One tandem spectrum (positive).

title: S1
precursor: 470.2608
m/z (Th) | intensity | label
70.0662 | 12 | C4H8N+
84.0810 | 20 | C5H10N+
86.0962 | 39 | C5H12N+
110.0678 | 12 | 
120.0793 | 86 | 
129.1013 | 100 | 
130.1035 | 16 | 
136.0740 | 27 | 
144.0785 | 14 | 
162.0873 | 19 | C5H12N3O3+
169.1319 | 15 | 
183.1101 | 17 | 
183.1457 | 12 | 
197.1257 | 12 | C5H17N4O4+
200.1366 | 35 | 
201.1217 | 39 | 
207.1109 | 65 | 
208.1148 | 12 | 
211.1080 | 16 | C10H15N2O3+
217.1325 | 12 | C13H17N2O+
228.1342 | 18 | C10H18N3O3+
235.1046 | 17 | C7H15N4O5+
Interpretation: Tentative composition C21H36N5O7+. The call may need more than this one scan. (p = 0.62). Retention 3.6 min.

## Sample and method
Organism: Solanum tuberosum
Instrument: maXis
Preparation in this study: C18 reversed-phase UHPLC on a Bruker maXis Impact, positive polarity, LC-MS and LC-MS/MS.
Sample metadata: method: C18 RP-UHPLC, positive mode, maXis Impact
Study: Food potato 2018
Accession: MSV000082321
